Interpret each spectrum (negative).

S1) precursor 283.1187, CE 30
• 59.0137 → 100 C2H3O2-
• 97.0659 → 96 C6H9O-
Annotation: The ion is C14H19O6-. A better scan would help confirm this. Estimated probability 0.92. The spectrum may be mixed. Eluted at 17.0 min.

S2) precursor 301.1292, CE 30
• 59.0139 → 100 C2H3O2-
• 121.0296 → 29 C7H5O2-
• 301.1272 → 19 precursor
Annotation: Tentative composition C14H21O7-. A better scan would help confirm this. Estimated probability 0.83. The spectrum may be mixed. Eluted at 17.1 min.

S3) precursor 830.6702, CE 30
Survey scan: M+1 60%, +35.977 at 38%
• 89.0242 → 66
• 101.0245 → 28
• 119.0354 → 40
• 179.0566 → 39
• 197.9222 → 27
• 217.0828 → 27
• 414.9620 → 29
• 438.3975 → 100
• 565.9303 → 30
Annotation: Tentative composition C47H92NO10-. Another ion of the same compound would help confirm this. Eluted at 17.1 min.

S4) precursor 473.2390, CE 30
• 59.0137 → 100 C2H3O2-
• 87.0092 → 29 C3H3O3-
• 147.0317 → 19
• 331.4042 → 24
• 468.5017 → 25
Annotation: Tentative composition C23H37O10-. Another ion of the same compound would help confirm this. Estimated probability 0.75. The spectrum may be mixed. Eluted at 17.1 min.

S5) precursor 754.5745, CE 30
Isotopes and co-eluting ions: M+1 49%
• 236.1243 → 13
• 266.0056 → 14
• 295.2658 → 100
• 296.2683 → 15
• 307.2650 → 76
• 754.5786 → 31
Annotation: Tentative composition C43H81NO7P-. Another ion of the same compound would help confirm this. Eluted at 17.1 min.

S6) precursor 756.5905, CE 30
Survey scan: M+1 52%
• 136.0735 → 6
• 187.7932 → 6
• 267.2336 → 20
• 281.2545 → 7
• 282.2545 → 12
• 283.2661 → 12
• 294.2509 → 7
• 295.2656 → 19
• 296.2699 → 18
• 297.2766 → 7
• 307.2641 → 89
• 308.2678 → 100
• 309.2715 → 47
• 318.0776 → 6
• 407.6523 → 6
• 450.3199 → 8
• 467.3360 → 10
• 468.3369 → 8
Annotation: The ion is C43H83NO7P-. Eluted at 17.1 min.

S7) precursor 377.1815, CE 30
• 59.0136 → 100 C2H3O2-
• 75.0801 → 55
• 99.0455 → 45 C5H7O2-
• 366.7979 → 40
Annotation: Tentative composition C17H29O9-. A better scan would help confirm this. Estimated probability 0.84. The spectrum may be mixed. Eluted at 17.1 min.

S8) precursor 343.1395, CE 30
• 57.8945 → 22
• 59.0139 → 100 C2H3O2-
• 87.0088 → 23 C3H3O3-
• 270.8534 → 25
• 343.1405 → 38 precursor
Annotation: Tentative composition C16H23O8-. Estimated probability 0.84. The spectrum may be mixed. Eluted at 17.1 min.

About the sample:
Species: Caenorhabditis elegans
MS platform: Thermo Orbitrap ID-X Tribrid
Study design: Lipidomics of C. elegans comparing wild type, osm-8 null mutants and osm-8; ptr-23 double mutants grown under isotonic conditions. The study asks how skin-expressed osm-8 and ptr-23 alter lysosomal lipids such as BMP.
Method: negative mode lipidomics, C18
Time: day 1 adult
Medium: NGM plates with OP50, 51 mM NaCl
Genotype: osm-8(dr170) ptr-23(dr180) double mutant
Material: whole worms (day 1 adults)
Dataset: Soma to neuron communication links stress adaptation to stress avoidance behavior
